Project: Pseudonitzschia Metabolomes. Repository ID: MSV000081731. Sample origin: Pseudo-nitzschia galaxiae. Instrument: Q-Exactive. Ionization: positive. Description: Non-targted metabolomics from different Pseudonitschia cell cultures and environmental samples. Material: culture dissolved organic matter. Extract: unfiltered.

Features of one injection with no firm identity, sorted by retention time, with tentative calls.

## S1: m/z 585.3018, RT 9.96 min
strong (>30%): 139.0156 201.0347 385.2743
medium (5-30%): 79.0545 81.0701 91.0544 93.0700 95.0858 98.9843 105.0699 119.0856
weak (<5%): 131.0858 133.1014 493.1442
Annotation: Low-mass fragments fit 119.0856 C9H11+, 105.0699 C8H9+, 95.0858 C7H11+, 93.0700 C7H9+, 91.0544 C7H7+, 81.0701 C6H9+, 79.0545 C6H7+.

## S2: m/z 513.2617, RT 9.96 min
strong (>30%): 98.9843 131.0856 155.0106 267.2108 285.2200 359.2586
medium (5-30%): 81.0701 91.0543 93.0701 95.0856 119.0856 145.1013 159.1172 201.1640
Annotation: Tentative composition C26H42O8P+.
Peak assignments: 81.0701 = C6H9+; 91.0543 = C7H7+; 93.0701 = C7H9+; 95.0856 = C7H11+; 98.9843 = H4O4P+; 119.0856 = C9H11+; 131.0856 = C10H11+; 145.1013 = C11H13+; 155.0106 = C3H8O5P+; 159.1172 = C12H15+; 201.1640 = C15H21+; 267.2108 = C20H27+; 359.2586 = C23H35O3+

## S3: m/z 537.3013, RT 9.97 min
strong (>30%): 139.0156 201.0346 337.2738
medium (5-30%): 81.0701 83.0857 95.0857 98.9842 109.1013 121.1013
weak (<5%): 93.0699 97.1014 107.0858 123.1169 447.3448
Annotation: Ranked ion formulas (unconfirmed): C26H50O7PS+ (94% of fragment height). If right, neutral C26H49O7PS, [M+H]+. Under C26H50O7PS+: main product ions: 337.2738 C21H37O3+, 139.0156 C3H8O4P+, 121.1013 C9H13+, 109.1013 C8H13+, 107.0858 C8H11+, 98.9842 H4O4P+, 95.0857 C7H11+, 93.0699 C7H9+, 83.0857 C6H11+, 81.0701 C6H9+.

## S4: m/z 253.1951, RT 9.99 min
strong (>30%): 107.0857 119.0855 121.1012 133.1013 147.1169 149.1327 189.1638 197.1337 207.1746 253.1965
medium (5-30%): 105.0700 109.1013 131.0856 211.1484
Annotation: Tentative composition C19H25+.
Peak assignments: 105.0700 = C8H9+; 107.0857 = C8H11+; 109.1013 = C8H13+; 119.0855 = C9H11+; 121.1012 = C9H13+; 131.0856 = C10H11+; 133.1013 = C10H13+; 147.1169 = C11H15+; 149.1327 = C11H17+; 189.1638 = C14H21+ loss of C5H4; 197.1337 = C15H17+ loss of C4H8; 211.1484 = C16H19+ loss of C3H6; 253.1965 = C19H25+ (precursor)

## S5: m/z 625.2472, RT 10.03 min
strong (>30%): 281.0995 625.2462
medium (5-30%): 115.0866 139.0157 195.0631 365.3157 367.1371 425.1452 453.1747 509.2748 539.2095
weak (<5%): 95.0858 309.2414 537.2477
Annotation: [M+Na]+ of C28H42O14; best candidate, uncertain: CC1CC(=O)OC(C)CC(=O)OC(C)CC(=O)OC(C)CC(=O)OC(C)CC(=O)OC(C)CC(=O)OC(C)CC(=O)O1. Class: Carboxylic acids and derivatives. A better scan would help confirm this.
Ranked candidates for C28H42O14 [M+Na]+: CC1CC(=O)OC(C)CC(=O)OC(C)CC(=O)OC(C)CC(=O)OC(C)CC(=O)OC(C)CC(=O)OC(C)CC(=O)O1 (0.52); CCC1OC(=O)C(CC)OC(=O)C(CC)OC(=O)C(CC)OC(=O)C(CC)OC(=O)C(CC)OC(=O)C(CC)OC1=O (0.05); other (0.43)
Peak assignments: 95.0858 = C7H11+; 195.0631 = C8H12NaO4+; 281.0995 = C12H18NaO6+; 309.2414 = C17H34NaO3+; 367.1371 = C16H24NaO8+; 425.1452 = C20H25O10+; 539.2095 = C24H36NaO12+ loss of C4H6O2; 625.2462 = C28H42NaO14+ (precursor)

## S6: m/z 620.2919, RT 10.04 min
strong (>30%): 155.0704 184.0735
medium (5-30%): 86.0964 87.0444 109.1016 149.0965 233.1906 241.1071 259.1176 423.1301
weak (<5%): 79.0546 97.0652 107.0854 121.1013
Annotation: Ranked ion formulas (unconfirmed): C28H46NO14+ (95% of fragment height). Under C28H46NO14+: fragment formulas: 259.1176 C12H19O6+, 241.1071 C12H17O5+, 233.1906 C16H25O+, 155.0704 C8H11O3+, 149.0965 C10H13O+, 121.1013 C9H13+, 109.1016 C8H13+, 97.0652 C6H9O+, 87.0444 C4H7O2+, 79.0546 C6H7+.

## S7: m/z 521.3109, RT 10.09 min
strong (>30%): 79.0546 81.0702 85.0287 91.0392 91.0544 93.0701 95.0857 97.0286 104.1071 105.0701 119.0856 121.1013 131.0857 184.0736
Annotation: Low-mass fragments fit 131.0857 C10H11+, 121.1013 C9H13+, 119.0856 C9H11+, 105.0701 C8H9+, 104.1071 C5H14NO+, 97.0286 C5H5O2+, 95.0857 C7H11+, 93.0701 C7H9+, 91.0544 C7H7+, 91.0392 C3H7O3+, 85.0287 C4H5O2+, 81.0702 C6H9+, 79.0546 C6H7+.

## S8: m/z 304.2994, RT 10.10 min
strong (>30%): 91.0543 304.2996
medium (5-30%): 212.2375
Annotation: [M]+ of C21H38N: Benzododecinium, CCCCCCCCCCCC[N+](C)(C)Cc1ccccc1, or an isomer much like it. Class: Benzene and substituted derivatives.
Ranked candidates for C21H38N [M]+: Benzododecinium, CCCCCCCCCCCC[N+](C)(C)Cc1ccccc1 (0.97); other (0.03)
Peak assignments: 91.0543 = C7H7+; 212.2375 = C14H30N+ loss of C7H8; 304.2996 = C21H38N+ (precursor)

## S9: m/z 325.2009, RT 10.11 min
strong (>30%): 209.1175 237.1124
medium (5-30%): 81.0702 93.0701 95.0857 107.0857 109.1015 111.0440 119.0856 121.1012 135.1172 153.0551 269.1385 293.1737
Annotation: C18H29O5+; most likely C18H28O5 as [M+H]+. No structure assigned.
Peak assignments: 81.0702 = C6H9+; 93.0701 = C7H9+; 95.0857 = C7H11+; 107.0857 = C8H11+; 109.1015 = C8H13+; 111.0440 = C6H7O2+; 119.0856 = C9H11+; 121.1012 = C9H13+; 135.1172 = C10H15+; 153.0551 = C8H9O3+; 209.1175 = C12H17O3+; 237.1124 = C13H17O4+ loss of C5H12O; 269.1385 = C14H21O5+ loss of C4H8

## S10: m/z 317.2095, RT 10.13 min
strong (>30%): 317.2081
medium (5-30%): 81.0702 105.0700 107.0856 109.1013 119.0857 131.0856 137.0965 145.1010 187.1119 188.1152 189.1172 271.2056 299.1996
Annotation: Tentative composition C18H30NaO3+. Another ion of the same compound would help confirm this.
Peak assignments: 81.0702 = C6H9+; 105.0700 = C8H9+; 107.0856 = C8H11+; 109.1013 = C8H13+; 119.0857 = C9H11+; 131.0856 = C10H11+; 137.0965 = C9H13O+; 145.1010 = C11H13+; 299.1996 = C18H28NaO2+ loss of H2O; 317.2081 = C18H30NaO3+ (precursor)

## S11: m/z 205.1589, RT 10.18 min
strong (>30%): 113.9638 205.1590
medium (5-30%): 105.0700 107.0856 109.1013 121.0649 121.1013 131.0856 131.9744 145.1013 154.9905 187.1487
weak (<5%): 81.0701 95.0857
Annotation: The ion is C14H21O+.
Peak assignments: 81.0701 = C6H9+; 95.0857 = C7H11+; 105.0700 = C8H9+; 107.0856 = C8H11+ loss of C6H10O; 109.1013 = C8H13+ loss of C6H8O; 121.0649 = C8H9O+ loss of C6H12; 121.1013 = C9H13+ loss of C5H8O; 131.0856 = C10H11+ loss of C4H10O; 145.1013 = C11H13+ loss of C3H8O; 187.1487 = C14H19+ loss of H2O; 205.1590 = C14H21O+ (precursor)

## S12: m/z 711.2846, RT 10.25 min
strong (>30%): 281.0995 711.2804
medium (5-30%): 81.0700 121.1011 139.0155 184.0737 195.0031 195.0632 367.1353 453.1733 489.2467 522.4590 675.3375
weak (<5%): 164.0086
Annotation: Low-mass fragments fit 121.1011 C9H13+, 81.0700 C6H9+.

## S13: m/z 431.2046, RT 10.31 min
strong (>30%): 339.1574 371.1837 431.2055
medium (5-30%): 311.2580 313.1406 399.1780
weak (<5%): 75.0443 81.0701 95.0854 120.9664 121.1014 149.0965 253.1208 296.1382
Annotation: C22H32NaO7+; most likely C22H32O7 as [M+Na]+. No structure assigned.
Peak assignments: 75.0443 = C3H7O2+; 81.0701 = C6H9+; 95.0854 = C7H11+; 121.1014 = C9H13+; 149.0965 = C10H13O+; 253.1208 = C15H18NaO2+; 313.1406 = C17H22NaO4+; 339.1574 = C19H24NaO4+ loss of C3H8O3; 371.1837 = C20H28NaO5+ loss of C2H4O2; 399.1780 = C21H28NaO6+ loss of CH4O; 431.2055 = C22H32NaO7+ (precursor)

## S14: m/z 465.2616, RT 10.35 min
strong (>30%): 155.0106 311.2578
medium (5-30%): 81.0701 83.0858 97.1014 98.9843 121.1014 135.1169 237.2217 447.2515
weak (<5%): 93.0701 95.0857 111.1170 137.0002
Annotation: Tentative composition C22H42O8P+.
Peak assignments: 81.0701 = C6H9+; 83.0858 = C6H11+; 95.0857 = C7H11+; 97.1014 = C7H13+; 98.9843 = H4O4P+; 111.1170 = C8H15+; 121.1014 = C9H13+; 135.1169 = C10H15+; 137.0002 = C3H6O4P+; 155.0106 = C3H8O5P+; 237.2217 = C16H29O+; 311.2578 = C19H35O3+; 447.2515 = C22H40O7P+ loss of H2O

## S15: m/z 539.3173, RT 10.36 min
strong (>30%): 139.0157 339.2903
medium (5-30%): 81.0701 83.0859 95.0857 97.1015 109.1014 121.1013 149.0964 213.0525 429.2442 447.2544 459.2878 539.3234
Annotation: Tentative composition C26H52O7PS+.
Peak assignments: 81.0701 = C6H9+; 83.0859 = C6H11+; 95.0857 = C7H11+; 97.1015 = C7H13+; 109.1014 = C8H13+; 121.1013 = C9H13+; 139.0157 = C3H8O4P+; 149.0964 = C10H13O+; 213.0525 = C6H14O6P+; 339.2903 = C21H39O3+; 429.2442 = C19H42O6PS+; 447.2544 = C19H44O7PS+ loss of C7H8; 459.2878 = C24H44O6P+ loss of C2H8OS; 539.3234 = C26H52O7PS+ (precursor)

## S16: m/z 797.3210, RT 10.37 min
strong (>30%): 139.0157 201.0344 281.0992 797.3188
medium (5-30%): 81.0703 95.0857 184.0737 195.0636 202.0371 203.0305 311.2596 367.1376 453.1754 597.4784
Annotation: C36H54NaO18+; most likely C36H54O18 as [M+Na]+. No structure assigned. Class: Carboxylic acids and derivatives. A better scan would help confirm this.
Ranked candidates for C36H54O18 [M+Na]+: CC1CC(=O)OC(C)CC(=O)OC(C)CC(=O)OC(C)CC(=O)OC(C)CC(=O)OC(C)CC(=O)OC(C)CC(=O)OC(C)CC(=O)OC(C)CC(=O)O1 (in silico) (0.14); other (0.86)
Peak assignments: 81.0703 = C6H9+; 95.0857 = C7H11+; 184.0737 = C9H12O4+•; 195.0636 = C8H12NaO4+; 281.0992 = C12H18NaO6+; 311.2596 = C19H35O3+; 367.1376 = C16H24NaO8+; 797.3188 = C36H54NaO18+ (precursor)

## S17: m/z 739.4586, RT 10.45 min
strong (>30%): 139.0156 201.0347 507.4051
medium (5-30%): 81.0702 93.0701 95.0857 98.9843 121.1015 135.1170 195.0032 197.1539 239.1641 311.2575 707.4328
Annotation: Mass differences fit CH4O to 707.4328. Low-mass fragments fit 135.1170 C10H15+, 121.1015 C9H13+, 95.0857 C7H11+, 93.0701 C7H9+, 81.0702 C6H9+.

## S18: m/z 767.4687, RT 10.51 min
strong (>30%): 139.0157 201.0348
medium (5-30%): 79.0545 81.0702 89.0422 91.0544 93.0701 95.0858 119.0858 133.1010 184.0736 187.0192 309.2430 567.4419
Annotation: Low-mass fragments fit 133.1010 C10H13+, 119.0858 C9H11+, 95.0858 C7H11+, 93.0701 C7H9+, 91.0544 C7H7+, 81.0702 C6H9+, 79.0545 C6H7+.

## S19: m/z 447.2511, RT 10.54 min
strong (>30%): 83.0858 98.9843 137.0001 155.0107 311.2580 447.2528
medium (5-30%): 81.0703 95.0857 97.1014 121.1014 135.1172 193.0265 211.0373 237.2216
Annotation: Tentative composition C22H40O7P+. Class: Glycerophospholipids.
Peak assignments: 81.0703 = C6H9+; 83.0858 = C6H11+; 95.0857 = C7H11+; 97.1014 = C7H13+; 98.9843 = H4O4P+; 121.1014 = C9H13+; 135.1172 = C10H15+; 137.0001 = C3H6O4P+; 155.0107 = C3H8O5P+; 193.0265 = C6H10O5P+; 211.0373 = C6H12O6P+; 237.2216 = C16H29O+; 311.2580 = C19H35O3+; 447.2528 = C22H40O7P+ (precursor)

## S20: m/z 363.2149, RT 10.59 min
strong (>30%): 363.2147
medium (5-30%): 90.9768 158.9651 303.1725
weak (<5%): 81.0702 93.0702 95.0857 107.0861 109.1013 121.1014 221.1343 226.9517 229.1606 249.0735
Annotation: The ion is C19H32NaO5+. Another ion of the same compound would help confirm this.

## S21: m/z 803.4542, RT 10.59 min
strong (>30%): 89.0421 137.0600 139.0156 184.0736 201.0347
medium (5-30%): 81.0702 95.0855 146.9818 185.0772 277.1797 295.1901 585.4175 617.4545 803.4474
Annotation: Low-mass fragments fit 137.0600 C8H9O2+, 95.0855 C7H11+, 81.0702 C6H9+.

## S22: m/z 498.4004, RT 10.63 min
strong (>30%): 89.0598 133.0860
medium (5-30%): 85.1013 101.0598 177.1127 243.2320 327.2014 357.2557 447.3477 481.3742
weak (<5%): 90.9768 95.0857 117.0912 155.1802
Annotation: Tentatively CCCCCCCCCCCOCCOCCOCCOCCOCCOCCOCCO or a related isomer (C25H52O8, [M+NH4]+). Class: Organooxygen compounds.
Ranked candidates for C25H52O8 [M+NH4]+: CCCCCCCCCCCOCCOCCOCCOCCOCCOCCOCCO (0.54); other (0.46)
Peak assignments: 85.1013 = C6H13+; 89.0598 = C4H9O2+; 101.0598 = C5H9O2+; 117.0912 = C6H13O2+; 133.0860 = C6H13O3+; 177.1127 = C8H17O4+; 243.2320 = C15H31O2+; 327.2014 = C14H31O8+; 481.3742 = C25H53O8+ loss of NH3

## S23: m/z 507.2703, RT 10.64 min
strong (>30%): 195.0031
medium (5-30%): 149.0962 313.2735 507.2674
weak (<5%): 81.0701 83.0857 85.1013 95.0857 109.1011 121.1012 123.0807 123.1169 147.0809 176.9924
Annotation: Probably LPG 16:0, C22H45O9P, as [M+Na]+.
Peak assignments: 95.0857 = C7H11+; 109.1011 = C8H13+; 149.0962 = C10H13O+; 176.9924 = C3H7NaO5P+; 195.0031 = C3H9NaO6P+; 313.2735 = C19H37O3+; 507.2674 = C22H45NaO9P+ (precursor)

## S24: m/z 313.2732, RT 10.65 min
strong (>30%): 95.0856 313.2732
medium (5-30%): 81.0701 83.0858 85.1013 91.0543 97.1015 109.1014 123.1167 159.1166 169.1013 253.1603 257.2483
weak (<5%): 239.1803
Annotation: Probably MG 16:0, C19H38O4, as [M+H-H2O]+.
Peak assignments: 81.0701 = C6H9+; 83.0858 = C6H11+; 85.1013 = C6H13+; 91.0543 = C7H7+; 95.0856 = C7H11+; 97.1015 = C7H13+; 109.1014 = C8H13+; 123.1167 = C9H15+; 159.1166 = C12H15+; 257.2483 = C16H33O2+ loss of C3H4O; 313.2732 = C19H37O3+ (precursor)

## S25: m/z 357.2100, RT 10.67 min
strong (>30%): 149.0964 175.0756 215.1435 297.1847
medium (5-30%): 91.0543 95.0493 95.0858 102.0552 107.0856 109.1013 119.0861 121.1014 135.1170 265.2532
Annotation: Low-mass fragments fit 149.0964 C10H13O+, 135.1170 C10H15+, 121.1014 C9H13+, 119.0861 C9H11+, 109.1013 C8H13+, 107.0856 C8H11+, 102.0552 C4H8NO2+, 95.0858 C7H11+, 95.0493 C6H7O+, 91.0543 C7H7+.

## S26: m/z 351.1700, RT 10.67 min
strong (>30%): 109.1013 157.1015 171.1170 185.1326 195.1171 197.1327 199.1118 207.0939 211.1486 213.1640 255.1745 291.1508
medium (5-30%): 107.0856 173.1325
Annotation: Low-mass fragments fit 173.1325 C13H17+, 171.1170 C13H15+, 157.1015 C12H13+, 109.1013 C8H13+, 107.0856 C8H11+. Ranked ion formulas (unconfirmed): C21H23N2O3+ (91% of fragment height).

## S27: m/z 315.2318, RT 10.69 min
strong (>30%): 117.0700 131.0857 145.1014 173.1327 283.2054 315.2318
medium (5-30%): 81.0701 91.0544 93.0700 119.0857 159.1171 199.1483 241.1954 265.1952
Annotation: Tentatively the lipid FA 20:5;O methyl ester (C21H32O3, [M+H-H2O]+).
Peak assignments: 81.0701 = C6H9+; 91.0544 = C7H7+; 93.0700 = C7H9+; 117.0700 = C9H9+; 119.0857 = C9H11+; 131.0857 = C10H11+; 145.1014 = C11H13+; 159.1171 = C12H15+; 173.1327 = C13H17+; 199.1483 = C15H19+; 241.1954 = C18H25+ loss of C3H6O2; 265.1952 = C20H25+ loss of CH6O2; 283.2054 = C20H27O+ loss of CH4O; 315.2318 = C21H31O2+ (precursor)

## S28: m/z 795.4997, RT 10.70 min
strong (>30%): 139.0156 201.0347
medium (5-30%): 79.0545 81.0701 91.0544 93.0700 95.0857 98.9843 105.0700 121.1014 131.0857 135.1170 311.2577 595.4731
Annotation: Low-mass fragments fit 135.1170 C10H15+, 131.0857 C10H11+, 121.1014 C9H13+, 105.0700 C8H9+, 95.0857 C7H11+, 93.0700 C7H9+, 91.0544 C7H7+, 81.0701 C6H9+, 79.0545 C6H7+.

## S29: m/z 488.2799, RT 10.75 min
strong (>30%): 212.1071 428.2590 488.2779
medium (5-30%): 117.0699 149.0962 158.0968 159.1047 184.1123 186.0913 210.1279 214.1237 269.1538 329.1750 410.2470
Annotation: Tentative composition C31H38NO4+.
Peak assignments: 117.0699 = C9H9+; 149.0962 = C10H13O+; 158.0968 = C11H12N+; 159.1047 = C11H13N+•; 184.1123 = C13H14N+; 186.0913 = C12H12NO+; 210.1279 = C15H16N+; 212.1071 = C14H14NO+; 214.1237 = C14H16NO+; 269.1538 = C18H21O2+; 329.1750 = C20H25O4+; 410.2470 = C29H32NO+ loss of C2H6O3; 428.2590 = C29H34NO2+ loss of C2H4O2; 488.2779 = C31H38NO4+ (precursor)
